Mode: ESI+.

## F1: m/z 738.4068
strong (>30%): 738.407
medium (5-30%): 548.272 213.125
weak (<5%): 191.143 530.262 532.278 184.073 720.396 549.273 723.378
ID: Tentative formulas, best first: C42H57N3NaO7+ (score 0.20, explains 96%). RT 28.1 min.

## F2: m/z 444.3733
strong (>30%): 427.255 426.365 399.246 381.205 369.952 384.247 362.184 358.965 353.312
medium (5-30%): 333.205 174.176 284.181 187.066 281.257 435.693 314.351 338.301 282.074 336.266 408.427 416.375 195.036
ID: Neutral losses: H2O to 426.365, C3H9NO2 to 353.312. RT 33.7 min.

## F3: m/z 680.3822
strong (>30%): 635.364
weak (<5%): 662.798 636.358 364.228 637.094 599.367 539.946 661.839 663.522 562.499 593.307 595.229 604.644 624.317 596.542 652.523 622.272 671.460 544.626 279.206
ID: Tentative formulas, best first: C32H58NO14+ (score 0.25, explains 42%). Neutral losses: CH3NO to 635.364. RT 28.4 min.

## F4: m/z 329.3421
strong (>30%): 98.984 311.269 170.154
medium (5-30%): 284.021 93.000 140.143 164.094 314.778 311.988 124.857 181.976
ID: Not annotated. RT 24.1 min.

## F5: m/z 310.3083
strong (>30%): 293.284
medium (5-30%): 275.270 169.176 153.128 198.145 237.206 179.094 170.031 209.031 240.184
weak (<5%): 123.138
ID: Tentative formulas, best first: C20H40NO+ (score 0.61, explains 33%). The first would be C20H39NO as [M+H]+. Assuming C20H40NO+: main product ions: 293.284 C20H37O+, 153.128 C10H17O+. RT 28.9 min.

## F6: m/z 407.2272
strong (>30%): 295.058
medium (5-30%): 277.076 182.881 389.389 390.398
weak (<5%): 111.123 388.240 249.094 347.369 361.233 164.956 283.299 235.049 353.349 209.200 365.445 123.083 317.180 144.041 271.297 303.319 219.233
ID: The ion is C20H39O4S2+. A better scan would help confirm this. Much of the strong signal is not assigned to this ion. RT 30.2 min.

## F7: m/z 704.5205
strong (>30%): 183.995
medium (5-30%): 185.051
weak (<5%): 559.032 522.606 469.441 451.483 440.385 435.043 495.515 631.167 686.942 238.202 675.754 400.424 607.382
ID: Likely formula C38H74NO8P ([M+H]+, ion C38H75NO8P+). Likely class: Glycerophospholipids. A better scan would help confirm this. RT 44.8 min.

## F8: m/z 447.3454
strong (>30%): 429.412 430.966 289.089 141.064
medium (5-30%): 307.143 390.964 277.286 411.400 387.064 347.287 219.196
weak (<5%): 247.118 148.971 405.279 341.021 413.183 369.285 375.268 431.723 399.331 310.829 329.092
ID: Ion formula probably C28H47O4+. Much of the strong signal is not assigned to this ion. RT 34.0 min.

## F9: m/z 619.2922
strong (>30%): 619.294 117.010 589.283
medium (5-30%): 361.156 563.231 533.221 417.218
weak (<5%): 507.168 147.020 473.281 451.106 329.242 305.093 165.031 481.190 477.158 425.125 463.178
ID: Neutral losses: CH2O to 589.283, C4H8 to 563.231. RT 32.6 min.

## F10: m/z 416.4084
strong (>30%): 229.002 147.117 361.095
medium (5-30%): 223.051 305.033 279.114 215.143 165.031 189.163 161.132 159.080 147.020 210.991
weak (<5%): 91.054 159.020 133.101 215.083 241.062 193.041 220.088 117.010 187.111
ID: By mass alone: 161.132 C12H17+, 147.117 C11H15+. RT 42.7 min.

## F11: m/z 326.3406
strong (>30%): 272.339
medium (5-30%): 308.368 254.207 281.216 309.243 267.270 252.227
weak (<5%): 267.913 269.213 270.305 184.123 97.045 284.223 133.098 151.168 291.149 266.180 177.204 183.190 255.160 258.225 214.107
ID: Ion formula probably C21H44NO+. A better scan would help confirm this. Much of the strong signal is not assigned to this ion. RT 35.0 min.

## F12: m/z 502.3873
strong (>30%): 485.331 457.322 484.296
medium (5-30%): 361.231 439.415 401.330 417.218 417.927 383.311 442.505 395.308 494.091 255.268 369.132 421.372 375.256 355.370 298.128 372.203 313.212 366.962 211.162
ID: Ion formula probably C31H52NO4+. Much of the strong signal is not assigned to this ion. RT 30.7 min.

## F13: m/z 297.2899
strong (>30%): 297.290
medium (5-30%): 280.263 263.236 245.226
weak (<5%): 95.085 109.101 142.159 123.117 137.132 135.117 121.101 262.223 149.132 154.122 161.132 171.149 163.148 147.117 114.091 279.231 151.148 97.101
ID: Likely formula C18H36N2O ([M+H]+, ion C18H37N2O+). RT 24.2 min.
Chance of each structure for C18H36N2O [M+H]+: 18-aminooctadec-9-enamide, NCCCCCCCCC=CCCCCCCCC(N)=O: 0.28; other: 0.72
Peak formulas, by exact mass: m/z 95.085 C7H11+; m/z 97.101 C7H13+; m/z 109.101 C8H13+; m/z 114.091 C6H12NO+; m/z 121.101 C9H13+; m/z 123.117 C9H15+; m/z 135.117 C10H15+; m/z 137.132 C10H17+; m/z 142.159 C9H20N+; m/z 147.117 C11H15+; m/z 149.132 C11H17+; m/z 151.148 C11H19+; m/z 154.122 C9H16NO+; m/z 161.132 C12H17+; m/z 163.148 C12H19+; m/z 171.149 C9H19N2O+; m/z 280.263 C18H34NO+ (loss of NH3); m/z 297.290 C18H37N2O+ (precursor)

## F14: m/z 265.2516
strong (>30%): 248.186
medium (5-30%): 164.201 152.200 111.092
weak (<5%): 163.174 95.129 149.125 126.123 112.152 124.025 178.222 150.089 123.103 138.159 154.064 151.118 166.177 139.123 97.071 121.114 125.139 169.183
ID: The ion is C18H33O+. A better scan would help confirm this. Much of the strong signal is not assigned to this ion. RT 24.7 min.

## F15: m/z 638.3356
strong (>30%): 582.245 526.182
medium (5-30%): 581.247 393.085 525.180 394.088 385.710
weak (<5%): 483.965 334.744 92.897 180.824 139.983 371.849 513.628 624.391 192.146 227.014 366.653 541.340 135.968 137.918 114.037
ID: Ion formula probably C33H54NO7P2+. Another ion of the same compound would help confirm this. Much of the strong signal is not assigned to this ion. RT 38.4 min.

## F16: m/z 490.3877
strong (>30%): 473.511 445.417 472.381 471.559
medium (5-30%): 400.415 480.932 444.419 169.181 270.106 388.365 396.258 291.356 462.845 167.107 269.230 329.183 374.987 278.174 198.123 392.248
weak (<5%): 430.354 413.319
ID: Ion formula probably C30H52NO4+. RT 42.8 min.

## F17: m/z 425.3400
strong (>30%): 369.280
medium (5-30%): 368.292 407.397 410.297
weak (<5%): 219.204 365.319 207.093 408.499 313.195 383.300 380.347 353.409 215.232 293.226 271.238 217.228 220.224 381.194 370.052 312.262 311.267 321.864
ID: Ion formula probably C29H45O2+. RT 33.6 min.
Peak formulas, by exact mass: m/z 369.280 C25H37O2+ (loss of C4H8)

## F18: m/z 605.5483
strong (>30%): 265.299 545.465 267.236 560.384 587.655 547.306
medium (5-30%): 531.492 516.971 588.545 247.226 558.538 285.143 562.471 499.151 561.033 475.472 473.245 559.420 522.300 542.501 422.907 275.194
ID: The ion is C39H73O4+. A better scan would help confirm this. RT 30.8 min.

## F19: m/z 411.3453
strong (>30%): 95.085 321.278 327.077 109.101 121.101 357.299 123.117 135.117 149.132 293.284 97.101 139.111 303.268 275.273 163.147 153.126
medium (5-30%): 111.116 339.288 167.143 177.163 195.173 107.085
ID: Ion formula probably C25H47O4+. RT 42.8 min.
Peak formulas, by exact mass: m/z 95.085 C7H11+; m/z 97.101 C7H13+; m/z 107.085 C8H11+; m/z 109.101 C8H13+; m/z 111.116 C8H15+; m/z 121.101 C9H13+; m/z 123.117 C9H15+; m/z 135.117 C10H15+; m/z 139.111 C9H15O+; m/z 149.132 C11H17+; m/z 153.126 C10H17O+; m/z 163.147 C12H19+; m/z 167.143 C11H19O+; m/z 177.163 C13H21+; m/z 195.173 C13H23O+; m/z 275.273 C20H35+; m/z 293.284 C20H37O+; m/z 321.278 C21H37O2+ (loss of C4H10O2); m/z 339.288 C21H39O3+ (loss of C4H8O); m/z 357.299 C21H41O4+ (loss of C4H6)

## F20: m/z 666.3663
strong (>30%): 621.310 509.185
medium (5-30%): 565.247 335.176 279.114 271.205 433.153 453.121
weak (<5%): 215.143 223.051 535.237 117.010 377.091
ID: Tentative formulas, best first: C35H58NO7P2+ (score 0.41, explains 100%). Neutral losses: C2H7N to 621.310. RT 38.2 min.

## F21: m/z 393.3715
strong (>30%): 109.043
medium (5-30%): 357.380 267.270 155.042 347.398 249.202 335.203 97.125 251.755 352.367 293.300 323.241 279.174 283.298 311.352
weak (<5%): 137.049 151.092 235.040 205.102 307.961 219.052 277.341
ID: Ion formula probably C26H49O2+. A better scan would help confirm this. Much of the strong signal is not assigned to this ion. RT 36.9 min.

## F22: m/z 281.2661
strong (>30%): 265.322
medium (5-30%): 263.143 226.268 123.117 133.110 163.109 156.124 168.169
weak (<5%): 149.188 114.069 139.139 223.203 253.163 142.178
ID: Not annotated. RT 31.8 min.

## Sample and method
Organism or sample type: Mus musculus
MS platform: LTQ Orbitrap Velos
Method: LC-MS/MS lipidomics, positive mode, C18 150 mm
Strain: C57BL/6J
Time: 1 days
Extract: MPLEx chloroform/methanol, lipid phase
Material: brain cortex
Treatment: mock (PBS)
Project: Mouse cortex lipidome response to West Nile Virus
